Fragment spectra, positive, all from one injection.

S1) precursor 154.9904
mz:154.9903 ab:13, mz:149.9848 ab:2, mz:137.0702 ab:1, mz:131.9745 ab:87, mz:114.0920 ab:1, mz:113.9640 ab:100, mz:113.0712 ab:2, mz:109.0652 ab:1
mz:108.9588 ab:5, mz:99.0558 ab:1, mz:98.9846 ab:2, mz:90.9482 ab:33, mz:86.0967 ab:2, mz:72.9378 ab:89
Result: Reads as inorganic or metal-containing ion. Estimated probability 0.80. RT 5.0 min.

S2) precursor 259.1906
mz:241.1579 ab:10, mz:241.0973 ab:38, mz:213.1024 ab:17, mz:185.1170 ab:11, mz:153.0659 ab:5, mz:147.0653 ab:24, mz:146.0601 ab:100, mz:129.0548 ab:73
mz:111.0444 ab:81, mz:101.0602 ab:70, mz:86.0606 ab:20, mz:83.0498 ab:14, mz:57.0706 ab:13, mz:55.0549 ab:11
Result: Composition C14H27O4+; not identified further. Likely class: Fatty Acyls. Estimated probability 1.00. RT 5.2 min.
Annotated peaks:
55.0549 C4H7+
57.0706 C4H9+
83.0498 C5H7O+
101.0602 C5H9O2+
111.0444 C6H7O2+
129.0548 C6H9O3+
185.1170 C10H17O3+ (C4H10O lost)

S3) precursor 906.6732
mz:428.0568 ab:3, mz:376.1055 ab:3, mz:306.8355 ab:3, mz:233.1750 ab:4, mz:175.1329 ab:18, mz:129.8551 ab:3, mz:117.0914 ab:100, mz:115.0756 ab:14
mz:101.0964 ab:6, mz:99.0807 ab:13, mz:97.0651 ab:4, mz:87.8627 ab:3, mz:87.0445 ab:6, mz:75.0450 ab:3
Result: [M+NH4]+ of C45H92O16, probably CC(O)COC(C)COC(C)COC(C)COC(C)COC(C)COC(C)COC(C)COC(C)COC(C)COC(C)COC(C)COC(C)COC(C)COC(C)CO. Likely class: Organooxygen compounds. Estimated probability 0.76. RT 5.1 min.
Ranked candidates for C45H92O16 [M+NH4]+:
CC(O)COC(C)COC(C)COC(C)COC(C)COC(C)COC(C)COC(C)COC(C)COC(C)COC(C)COC(C)COC(C)COC(C)COC(C)CO: 76%
something else: 24%
Annotated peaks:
87.0445 C4H7O2+
97.0651 C6H9O+
99.0807 C6H11O+
101.0964 C6H13O+
115.0756 C6H11O2+
117.0914 C6H13O2+
175.1329 C9H19O3+

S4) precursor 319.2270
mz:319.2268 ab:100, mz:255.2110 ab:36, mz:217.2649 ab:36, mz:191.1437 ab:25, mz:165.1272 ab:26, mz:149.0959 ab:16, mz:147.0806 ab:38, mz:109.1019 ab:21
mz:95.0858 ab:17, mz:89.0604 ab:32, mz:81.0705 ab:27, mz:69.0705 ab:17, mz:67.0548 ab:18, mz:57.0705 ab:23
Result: Likely formula C20H30O3 ([M+H]+, ion C20H31O3+). Estimated probability 0.74. RT 5.1 min.
Ranked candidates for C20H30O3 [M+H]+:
Steviol, C=C1CC23CCC4C(C)(C(=O)O)CCCC4(C)C2CCC1(O)C3: 23%
Isosteviol, CC12CCC3C(CCC4C(C)(C(=O)O)CCCC34C)(CC1=O)C2: 16%
C=CC1(C)CCC2C(=C(O)CC3C(C)(C(=O)O)CCCC23C)C1: 4%
something else: 57%
Annotated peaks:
57.0705 C4H9+
67.0548 C5H7+
69.0705 C5H9+
81.0705 C6H9+
95.0858 C7H11+
109.1019 C8H13+
147.0806 C10H11O+
149.0959 C10H13O+
165.1272 C11H17O+
191.1437 C13H19O+
255.2110 C19H27+ (CH2O2 + H2O lost)
319.2268 precursor

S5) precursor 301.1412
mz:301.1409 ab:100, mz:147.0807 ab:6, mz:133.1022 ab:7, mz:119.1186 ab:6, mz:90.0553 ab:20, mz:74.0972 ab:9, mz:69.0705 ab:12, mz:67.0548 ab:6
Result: Composition C16H22NaO4+; not identified further. This ion alone may not settle the call. RT 5.2 min.

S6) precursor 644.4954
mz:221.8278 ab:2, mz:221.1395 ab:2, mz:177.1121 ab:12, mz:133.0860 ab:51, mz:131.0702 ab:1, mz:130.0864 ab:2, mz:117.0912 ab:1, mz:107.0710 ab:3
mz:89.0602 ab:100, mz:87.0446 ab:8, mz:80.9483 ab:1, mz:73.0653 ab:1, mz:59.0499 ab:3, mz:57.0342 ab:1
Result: Likely formula C32H66O11 ([M+NH4]+, ion C32H70NO11+). Likely class: Organooxygen compounds. Estimated probability 0.88. RT 5.2 min.
Ranked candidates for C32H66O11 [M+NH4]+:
CCCCCCCCCCCCOCCOCCOCCOCCOCCOCCOCCOCCOCCOCCO: 37%
CC(C)CC(C)CC(CC(C)C)OCCOCCOCCOCCOCCOCCOCCOCCOCCOCCO: 6%
CCCCCCCCCCC(C)OCCOCCOCCOCCOCCOCCOCCOCCOCCOCCO (in silico): 4%
something else: 53%
Annotated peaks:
87.0446 C4H7O2+
89.0602 C4H9O2+
133.0860 C6H13O3+
177.1121 C8H17O4+

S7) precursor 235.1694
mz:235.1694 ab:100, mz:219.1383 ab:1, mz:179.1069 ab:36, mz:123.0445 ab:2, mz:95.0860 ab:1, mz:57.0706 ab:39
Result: [M+H]+ of C15H22O2; a weak lead is 3,5-Ditert-butyl-4-hydroxybenzaldehyde, CC(C)(C)c1cc(C=O)cc(C(C)(C)C)c1O or something close to it. Estimated probability 0.59. RT 5.0 min.
Ranked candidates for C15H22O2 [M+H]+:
3,5-Ditert-butyl-4-hydroxybenzaldehyde, CC(C)(C)c1cc(C=O)cc(C(C)(C)C)c1O: 44%
3,5-Di-tert-butylsalicylaldehyde, CC(C)(C)c1cc(C=O)c(O)c(C(C)(C)C)c1: 6%
something else: 50%
Annotated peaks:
57.0706 C4H9+
123.0445 C7H7O2+
179.1069 C11H15O2+ (C4H8 lost)
235.1694 precursor

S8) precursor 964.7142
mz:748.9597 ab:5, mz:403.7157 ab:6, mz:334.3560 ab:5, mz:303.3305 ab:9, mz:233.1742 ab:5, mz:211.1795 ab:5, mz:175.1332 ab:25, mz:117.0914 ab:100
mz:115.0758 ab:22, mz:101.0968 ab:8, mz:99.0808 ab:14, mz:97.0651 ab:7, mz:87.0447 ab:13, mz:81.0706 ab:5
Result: [M+NH4]+ of C48H98O17, probably CC(O)COC(C)COC(C)COC(C)COC(C)COC(C)COC(C)COC(C)COC(C)COC(C)COC(C)COC(C)COC(C)COC(C)COC(C)COC(C)CO. Likely class: Organooxygen compounds. Estimated probability 0.74. RT 5.2 min.
Ranked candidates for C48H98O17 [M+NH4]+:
CC(O)COC(C)COC(C)COC(C)COC(C)COC(C)COC(C)COC(C)COC(C)COC(C)COC(C)COC(C)COC(C)COC(C)COC(C)COC(C)CO: 74%
something else: 26%
Annotated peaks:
81.0706 C6H9+
87.0447 C4H7O2+
97.0651 C6H9O+
99.0808 C6H11O+
101.0968 C6H13O+
115.0758 C6H11O2+
117.0914 C6H13O2+
175.1332 C9H19O3+

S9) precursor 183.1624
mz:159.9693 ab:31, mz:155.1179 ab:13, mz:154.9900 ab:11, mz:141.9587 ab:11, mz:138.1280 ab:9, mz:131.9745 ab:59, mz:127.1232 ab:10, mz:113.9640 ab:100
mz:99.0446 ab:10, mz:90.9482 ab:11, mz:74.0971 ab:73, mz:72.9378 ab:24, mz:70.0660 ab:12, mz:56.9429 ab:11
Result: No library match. No formula scored well. Fragments with one fitting formula: 138.1280 C9H16N+, 127.1232 C7H15N2+. RT 5.2 min.

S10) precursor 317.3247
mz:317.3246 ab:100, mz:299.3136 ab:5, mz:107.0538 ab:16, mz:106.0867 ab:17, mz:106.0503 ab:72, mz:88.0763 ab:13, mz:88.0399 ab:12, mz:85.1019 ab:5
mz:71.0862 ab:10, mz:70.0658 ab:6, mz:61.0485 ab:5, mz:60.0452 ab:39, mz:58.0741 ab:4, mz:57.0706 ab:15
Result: Composition C19H42NO2+; not identified further. What was isolated is the M+1 isotope of that ion. RT 5.0 min.

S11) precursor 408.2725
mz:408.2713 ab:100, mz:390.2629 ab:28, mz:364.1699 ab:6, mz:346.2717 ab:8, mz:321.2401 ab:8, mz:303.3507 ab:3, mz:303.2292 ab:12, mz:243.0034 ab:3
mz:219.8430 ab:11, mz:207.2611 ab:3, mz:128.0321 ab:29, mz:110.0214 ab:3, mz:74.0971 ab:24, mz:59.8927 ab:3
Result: Best ion formula, uncertain: C21H39NNaO5+. Estimated probability 0.64. RT 4.9 min.
Ranked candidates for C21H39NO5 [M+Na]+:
CCCCCCCCCC(=O)CCCCCCCC(=O)NC(CO)C(=O)O (in silico): 5%
CCCCCCCCC(=O)CCCCCCCCC(=O)NC(CO)C(=O)O (in silico): 3%
Mycestericin E, CCCCCCC(=O)CCCCCCC=CCCC(O)C(N)(CO)C(=O)O: 3%
CCCCCCCC(=O)CCCCCCCCCC(=O)NC(CO)C(=O)O (in silico): 3%
something else: 86%
Annotated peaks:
74.0971 C4H12N+
110.0214 C3H5NNaO2+
128.0321 C3H7NNaO3+
321.2401 C18H34NaO3+ (C3H5NO2 lost)
346.2717 C20H37NNaO2+ (CH2O3 lost)
390.2629 C21H37NNaO4+ (H2O lost)
408.2713 precursor

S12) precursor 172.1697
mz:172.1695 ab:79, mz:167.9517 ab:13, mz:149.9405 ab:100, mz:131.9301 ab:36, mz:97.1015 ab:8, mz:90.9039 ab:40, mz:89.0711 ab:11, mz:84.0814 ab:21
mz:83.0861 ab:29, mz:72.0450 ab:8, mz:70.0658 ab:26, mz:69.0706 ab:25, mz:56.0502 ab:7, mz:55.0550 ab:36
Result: Likely formula C10H21NO ([M+H]+, ion C10H22NO+). RT 5.0 min.

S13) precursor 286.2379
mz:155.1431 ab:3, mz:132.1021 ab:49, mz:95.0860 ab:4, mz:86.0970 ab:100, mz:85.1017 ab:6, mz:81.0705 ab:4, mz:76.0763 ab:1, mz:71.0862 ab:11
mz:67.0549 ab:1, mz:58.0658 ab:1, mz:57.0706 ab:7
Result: [M+H]+ of C16H31NO3; a weak lead is 2-(decanoylamino)hexanoic acid, CCCCCCCCCC(=O)NC(CCCC)C(=O)O or something close to it. Likely class: Carboxylic acids and derivatives. Estimated probability 0.51. RT 4.9 min.
Ranked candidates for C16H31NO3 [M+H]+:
Leu-C10:0, CCCCCCCCCC(=O)NC(CC(C)C)C(=O)O: 30%
2-(decanoylamino)hexanoic acid, CCCCCCCCCC(=O)NC(CCCC)C(=O)O: 4%
2-(decanoylamino)-3-methylpentanoic acid, CCCCCCCCCC(=O)NC(C(=O)O)C(C)CC (in silico): 3%
something else: 63%
Annotated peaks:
57.0706 C4H9+
71.0862 C5H11+
81.0705 C6H9+
85.1017 C6H13+
86.0970 C5H12N+
95.0860 C7H11+
132.1021 C6H14NO2+

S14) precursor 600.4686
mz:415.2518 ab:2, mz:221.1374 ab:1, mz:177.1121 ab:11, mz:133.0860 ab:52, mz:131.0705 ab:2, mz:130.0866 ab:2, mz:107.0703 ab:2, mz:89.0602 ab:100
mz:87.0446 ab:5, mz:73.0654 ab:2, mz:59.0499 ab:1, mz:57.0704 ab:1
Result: Likely Polidocanol, CCCCCCCCCCCCOCCOCCOCCOCCOCCOCCOCCOCCOCCO or a close isomer (C30H62O10, [M+NH4]+). Likely class: Organooxygen compounds. Estimated probability 0.86. RT 5.3 min.
Ranked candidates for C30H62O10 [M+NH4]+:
Polidocanol, CCCCCCCCCCCCOCCOCCOCCOCCOCCOCCOCCOCCOCCO: 86%
something else: 14%
Annotated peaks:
87.0446 C4H7O2+
89.0602 C4H9O2+
133.0860 C6H13O3+
177.1121 C8H17O4+

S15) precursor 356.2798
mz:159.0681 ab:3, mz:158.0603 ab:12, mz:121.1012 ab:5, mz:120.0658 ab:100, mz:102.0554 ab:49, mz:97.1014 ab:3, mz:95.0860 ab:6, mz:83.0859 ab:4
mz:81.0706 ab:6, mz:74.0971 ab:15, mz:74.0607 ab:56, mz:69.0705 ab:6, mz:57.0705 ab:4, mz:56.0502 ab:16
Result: Tentatively the lipid FA 16:1 amide of threonine (C20H37NO4, [M+H]+). Estimated probability 0.62. RT 5.2 min.
Annotated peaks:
56.0502 C3H6N+
57.0705 C4H9+
69.0705 C5H9+
74.0607 C3H8NO+
74.0971 C4H12N+
81.0706 C6H9+
83.0859 C6H11+
95.0860 C7H11+
102.0554 C4H8NO2+
120.0658 C4H10NO3+
121.1012 C9H13+

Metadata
Source: Bacillus subtilis
Treatment: sulfamethoxazole
Title: ChemProp2-Xenobiotic Metabolism
Repository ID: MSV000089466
